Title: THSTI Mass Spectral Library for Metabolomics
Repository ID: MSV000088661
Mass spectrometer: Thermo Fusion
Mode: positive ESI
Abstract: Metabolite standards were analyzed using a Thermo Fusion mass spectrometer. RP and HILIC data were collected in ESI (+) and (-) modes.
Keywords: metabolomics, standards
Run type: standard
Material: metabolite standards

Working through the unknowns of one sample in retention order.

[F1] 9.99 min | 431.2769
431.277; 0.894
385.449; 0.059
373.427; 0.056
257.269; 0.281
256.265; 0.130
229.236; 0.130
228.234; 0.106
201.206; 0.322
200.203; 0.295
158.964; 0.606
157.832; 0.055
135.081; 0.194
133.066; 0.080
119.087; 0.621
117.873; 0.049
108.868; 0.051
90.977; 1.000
Tentative composition C24H40NaO5+. Another ion of the same compound would help confirm this. Much of the strong signal is not assigned to this ion.

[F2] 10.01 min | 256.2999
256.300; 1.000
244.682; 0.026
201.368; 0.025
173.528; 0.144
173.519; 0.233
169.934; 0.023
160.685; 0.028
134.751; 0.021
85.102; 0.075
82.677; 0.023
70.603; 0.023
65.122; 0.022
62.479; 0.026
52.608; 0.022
Tentative composition C17H38N+. This scan alone may not settle the call.

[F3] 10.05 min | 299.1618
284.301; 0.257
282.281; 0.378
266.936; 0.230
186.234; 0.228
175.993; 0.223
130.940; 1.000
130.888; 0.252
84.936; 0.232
Composition C17H24NaO3+; not identified further. Another ion of the same compound would help confirm this.

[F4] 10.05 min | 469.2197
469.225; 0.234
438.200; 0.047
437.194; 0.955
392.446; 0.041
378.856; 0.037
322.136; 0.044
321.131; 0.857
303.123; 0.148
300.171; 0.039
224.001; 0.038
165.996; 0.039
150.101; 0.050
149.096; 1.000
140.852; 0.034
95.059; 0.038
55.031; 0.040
Precursor loses CH4O to 437.194. Tentative formulas, best first: C25H34NaO7+, score 0.69. If right, neutral C25H34O7, [M+Na]+. Assuming C25H34NaO7+: main product ions: 437.194 C24H30NaO6+, 321.131 C15H22NaO6+, 303.123 C17H19O5+, 149.096 C10H13O+.

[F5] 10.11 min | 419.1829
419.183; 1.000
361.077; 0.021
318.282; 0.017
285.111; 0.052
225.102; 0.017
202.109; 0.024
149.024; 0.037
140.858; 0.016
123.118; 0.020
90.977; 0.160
Tentative composition C24H28NaO5+. Another ion of the same compound would help confirm this.

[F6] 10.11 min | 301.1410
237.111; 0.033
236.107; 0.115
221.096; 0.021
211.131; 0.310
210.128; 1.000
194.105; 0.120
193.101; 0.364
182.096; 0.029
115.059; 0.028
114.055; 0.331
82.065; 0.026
Composition C16H22NaO4+; not identified further. This scan alone may not settle the call. Much of the strong signal is not assigned to this ion.

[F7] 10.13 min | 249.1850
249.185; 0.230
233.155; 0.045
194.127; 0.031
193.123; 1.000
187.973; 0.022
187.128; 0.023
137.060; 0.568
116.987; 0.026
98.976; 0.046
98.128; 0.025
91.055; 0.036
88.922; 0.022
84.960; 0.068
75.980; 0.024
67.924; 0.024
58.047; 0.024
Precursor loses C4H8 to 193.123. Tentative formulas, best first: C16H25O2+, score 0.61. Assuming C16H25O2+: main product ions: 193.123 C12H17O2+, 137.060 C8H9O2+.

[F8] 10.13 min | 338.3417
338.344; 0.100 = C22H44NO+ (precursor)
305.096; 0.080
163.149; 0.112 = C12H19+
149.142; 0.074
149.134; 0.127 = C11H17+
135.118; 0.353 = C10H15+
123.118; 0.134 = C9H15+
121.102; 0.473 = C9H13+
114.092; 0.203 = C6H12NO+
111.117; 0.250 = C8H15+
111.081; 0.233 = C7H11O+
109.102; 0.352 = C8H13+
107.086; 0.324 = C8H11+
100.077; 0.324 = C5H10NO+
97.101; 1.000 = C7H13+
97.066; 0.312 = C6H9O+
95.086; 0.672 = C7H11+
93.071; 0.316 = C7H9+
86.061; 0.100 = C4H8NO+
83.086; 0.551 = C6H11+
81.071; 0.357 = C6H9+
76.053; 0.074
Likely formula C22H43NO ([M+H]+, ion C22H44NO+). Likely class: Fatty Acyls.

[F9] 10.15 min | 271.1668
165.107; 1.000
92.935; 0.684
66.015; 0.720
Composition C16H24NaO2+; not identified further. Another ion of the same compound would help confirm this.

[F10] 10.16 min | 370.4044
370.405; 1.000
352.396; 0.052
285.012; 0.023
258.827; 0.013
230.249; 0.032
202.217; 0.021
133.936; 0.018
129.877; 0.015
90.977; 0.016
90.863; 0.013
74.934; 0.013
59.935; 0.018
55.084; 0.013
Tentative composition C24H52NO+.

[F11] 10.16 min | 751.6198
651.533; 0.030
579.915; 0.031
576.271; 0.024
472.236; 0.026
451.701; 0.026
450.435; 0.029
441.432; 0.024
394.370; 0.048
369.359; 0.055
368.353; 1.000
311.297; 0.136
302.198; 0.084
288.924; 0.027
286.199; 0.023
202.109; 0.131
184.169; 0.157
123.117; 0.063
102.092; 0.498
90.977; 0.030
Fragments with one fitting formula: 123.117 C9H15+, 102.092 C5H12NO+.

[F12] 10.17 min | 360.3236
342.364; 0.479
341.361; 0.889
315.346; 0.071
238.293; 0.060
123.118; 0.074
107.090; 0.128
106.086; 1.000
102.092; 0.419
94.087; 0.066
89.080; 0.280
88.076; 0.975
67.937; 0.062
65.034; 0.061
Composition C22H43NNaO+; not identified further. Another ion of the same compound would help confirm this.

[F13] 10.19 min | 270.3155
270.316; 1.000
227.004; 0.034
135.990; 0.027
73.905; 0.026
Tentative composition C18H40N+.

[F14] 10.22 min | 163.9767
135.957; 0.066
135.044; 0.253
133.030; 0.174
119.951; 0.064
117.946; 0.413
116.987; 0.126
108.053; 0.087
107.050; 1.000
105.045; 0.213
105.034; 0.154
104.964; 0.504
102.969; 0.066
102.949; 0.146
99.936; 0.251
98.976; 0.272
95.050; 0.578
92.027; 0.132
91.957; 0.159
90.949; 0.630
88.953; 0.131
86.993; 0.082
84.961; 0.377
Likely inorganic or metal-containing ion.

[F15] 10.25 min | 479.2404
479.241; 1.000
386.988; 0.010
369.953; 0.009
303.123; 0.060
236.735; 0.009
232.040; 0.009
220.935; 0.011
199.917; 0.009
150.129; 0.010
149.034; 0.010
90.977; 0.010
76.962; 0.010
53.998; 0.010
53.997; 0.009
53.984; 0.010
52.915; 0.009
Tentative composition C27H36NaO6+.

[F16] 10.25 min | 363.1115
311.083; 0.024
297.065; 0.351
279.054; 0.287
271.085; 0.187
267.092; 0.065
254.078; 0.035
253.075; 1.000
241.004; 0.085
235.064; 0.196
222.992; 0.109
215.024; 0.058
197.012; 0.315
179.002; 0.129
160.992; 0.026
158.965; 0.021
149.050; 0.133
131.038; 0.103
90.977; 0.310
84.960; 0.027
Likely metal adduct ion.

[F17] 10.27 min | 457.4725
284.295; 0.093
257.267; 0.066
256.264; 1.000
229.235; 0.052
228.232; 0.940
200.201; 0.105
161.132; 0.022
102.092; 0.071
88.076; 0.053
Tentative formulas, best first: C28H61N2O2+, score 0.72. If right, neutral C28H60N2O2, [M+H]+. Assuming C28H61N2O2+: assigned ions: 284.295 C18H38NO+, 256.264 C16H34NO+, 228.232 C14H30NO+, 200.201 C12H26NO+, 102.092 C5H12NO+, 88.076 C4H10NO+.

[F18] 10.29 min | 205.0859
177.957; 0.033
149.023; 1.000 = C8H5O3+ (*C(=O)c1ccccc1C(=O)O)
145.967; 0.030
132.959; 0.053
121.040; 0.051
121.029; 0.302 = C7H5O2+ (*c1ccccc1C(=O)O)
114.949; 0.051
111.045; 0.032
84.960; 0.061
[M+H-H2O]+ of C12H14O4, probably Monobutyl phthalate, CCCCOC(=O)c1ccccc1C(=O)O. Likely class: Benzene and substituted derivatives.
Possible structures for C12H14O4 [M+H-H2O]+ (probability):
- Monobutyl phthalate, CCCCOC(=O)c1ccccc1C(=O)O, p=0.79
- none of these, p=0.21

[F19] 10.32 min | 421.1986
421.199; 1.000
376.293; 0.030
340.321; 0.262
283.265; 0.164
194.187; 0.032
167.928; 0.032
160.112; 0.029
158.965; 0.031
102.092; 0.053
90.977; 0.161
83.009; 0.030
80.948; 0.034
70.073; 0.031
Fragments with one fitting formula: 160.112 C11H14N+, 102.092 C5H12NO+.

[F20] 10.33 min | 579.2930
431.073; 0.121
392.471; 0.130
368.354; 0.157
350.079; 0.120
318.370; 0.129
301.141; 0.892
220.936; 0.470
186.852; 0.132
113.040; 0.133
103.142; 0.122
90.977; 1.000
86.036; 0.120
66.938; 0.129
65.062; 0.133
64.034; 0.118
Tentative composition C32H44NaO8+. Much of the strong signal is not assigned to this ion.

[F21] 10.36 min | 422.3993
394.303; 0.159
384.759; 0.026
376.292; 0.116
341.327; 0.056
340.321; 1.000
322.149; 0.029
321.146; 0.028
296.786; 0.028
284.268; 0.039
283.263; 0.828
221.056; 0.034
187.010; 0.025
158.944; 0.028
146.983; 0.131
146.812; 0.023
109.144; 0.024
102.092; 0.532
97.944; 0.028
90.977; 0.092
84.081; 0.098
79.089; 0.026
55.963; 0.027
Tentative formulas, best first: C27H52NO2+, score 0.80. If right, neutral C27H51NO2, [M+H]+. Assuming C27H52NO2+: main product ions: 340.321 C21H42NO2+, 283.263 C18H35O2+, 102.092 C5H12NO+, 84.081 C5H10N+.

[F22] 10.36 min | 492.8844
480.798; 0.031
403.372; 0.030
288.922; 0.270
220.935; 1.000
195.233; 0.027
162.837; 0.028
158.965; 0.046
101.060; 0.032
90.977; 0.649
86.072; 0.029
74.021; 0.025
Likely inorganic or metal-containing ion.
